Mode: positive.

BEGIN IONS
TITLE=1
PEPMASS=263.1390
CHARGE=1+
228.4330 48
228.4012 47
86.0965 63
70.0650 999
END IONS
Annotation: Tentative composition C14H19N2O3+. Estimated probability 0.80. Observed at 12.3 min. CE 50.
Peak formulas, by exact mass: 70.0650 C4H8N+; 86.0965 C5H12N+

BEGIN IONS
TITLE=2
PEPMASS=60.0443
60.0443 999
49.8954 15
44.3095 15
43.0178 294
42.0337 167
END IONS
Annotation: Ion formula C2H6NO+; adduct and structure open. Possibly formed in the source. Estimated probability 1.00. Observed at 12.3 min. CE 50.
Peak formulas, by exact mass: 42.0337 C2H4N+ (loss of H2O); 43.0178 C2H3O+ (loss of NH3); 60.0443 C2H6NO+ (precursor)

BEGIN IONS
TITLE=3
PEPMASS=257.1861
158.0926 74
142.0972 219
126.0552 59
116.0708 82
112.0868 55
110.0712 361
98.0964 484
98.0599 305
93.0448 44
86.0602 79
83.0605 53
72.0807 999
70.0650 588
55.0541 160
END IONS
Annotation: Ion formula C13H25N2O3+; adduct and structure open. This scan alone may not settle the call. Estimated probability 0.95. The spectrum may be mixed. Observed at 12.3 min. CE 50.
Peak formulas, by exact mass: 55.0541 C4H7+; 70.0650 C4H8N+; 72.0807 C4H10N+; 83.0605 C4H7N2+; 86.0602 C4H8NO+; 93.0448 C5H5N2+; 98.0599 C5H8NO+; 98.0964 C6H12N+; 116.0708 C5H10NO2+; 126.0552 C6H8NO2+

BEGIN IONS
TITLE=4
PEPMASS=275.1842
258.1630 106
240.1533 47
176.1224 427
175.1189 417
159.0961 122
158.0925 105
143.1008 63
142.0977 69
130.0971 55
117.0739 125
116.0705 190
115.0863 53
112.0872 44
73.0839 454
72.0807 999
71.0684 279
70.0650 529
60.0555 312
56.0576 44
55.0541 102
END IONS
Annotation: By mass alone: 158.0925 C6H12N3O2+, 142.0977 C6H12N3O+, 130.0971 C5H12N3O+, 115.0863 C5H11N2O+, 72.0807 C4H10N+, 70.0650 C4H8N+, 55.0541 C4H7+. Commonly read as 70.0650 (proline immonium), though other structures fit. Formula: undetermined. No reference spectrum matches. The spectrum may be mixed. Observed at 12.3 min. CE 50.

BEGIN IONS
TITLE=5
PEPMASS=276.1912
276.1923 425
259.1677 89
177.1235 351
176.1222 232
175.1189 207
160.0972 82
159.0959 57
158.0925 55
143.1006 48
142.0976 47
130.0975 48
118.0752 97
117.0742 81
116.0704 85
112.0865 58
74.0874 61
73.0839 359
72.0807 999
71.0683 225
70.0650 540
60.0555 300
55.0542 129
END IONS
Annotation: By mass alone: 158.0925 C6H12N3O2+, 116.0704 C5H10NO2+, 112.0865 C5H10N3+, 72.0807 C4H10N+, 70.0650 C4H8N+, 55.0542 C4H7+. Commonly read as 70.0650 (proline immonium), though other structures fit. Formula: undetermined. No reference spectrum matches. The spectrum may be mixed. Observed at 12.3 min. CE 50.

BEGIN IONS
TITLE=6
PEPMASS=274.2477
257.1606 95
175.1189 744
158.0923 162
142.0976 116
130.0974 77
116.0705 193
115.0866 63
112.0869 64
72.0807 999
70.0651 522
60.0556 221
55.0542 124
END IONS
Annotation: By mass alone: 130.0974 C5H12N3O+, 116.0705 C5H10NO2+, 115.0866 C5H11N2O+, 72.0807 C4H10N+, 70.0651 C4H8N+, 55.0542 C4H7+. Commonly read as 70.0651 (proline immonium), though other structures fit. Formula: undetermined. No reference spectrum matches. The spectrum may be mixed. Observed at 12.3 min. CE 50.

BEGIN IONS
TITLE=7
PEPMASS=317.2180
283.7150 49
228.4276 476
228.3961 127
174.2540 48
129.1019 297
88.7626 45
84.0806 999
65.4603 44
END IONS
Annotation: Ion C14H29N4O4+, likely [M+H]+ of C14H28N4O4; structure open. Likely class: Polypeptides. Estimated probability 0.98. Observed at 12.3 min. CE 50.
Peak formulas, by exact mass: 84.0806 C5H10N+; 129.1019 C6H13N2O+

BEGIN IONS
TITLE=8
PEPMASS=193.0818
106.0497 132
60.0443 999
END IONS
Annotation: [M+H]+ of C6H12N2O5; a weak lead is H-ser-ser-oh, NC(CO)C(=O)NC(CO)C(=O)O or something close to it. Likely class: Carboxylic acids and derivatives. Estimated probability 0.66. Observed at 12.3 min. CE 50.
Peak formulas, by exact mass: 60.0443 C2H6NO+; 106.0497 C3H8NO3+ (loss of C3H5NO2)
Structure candidates for C6H12N2O5 [M+H]+, most likely first: H-ser-ser-oh, NC(CO)C(=O)NC(CO)C(=O)O 0.66; other 0.34

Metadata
Sample origin: Escherichia coli
MS platform: Thermo Orbitrap Exploris 240
Dose: 4x MIC
Time: 0 h
Strain: clinical isolate
Material: culture supernatant
Title: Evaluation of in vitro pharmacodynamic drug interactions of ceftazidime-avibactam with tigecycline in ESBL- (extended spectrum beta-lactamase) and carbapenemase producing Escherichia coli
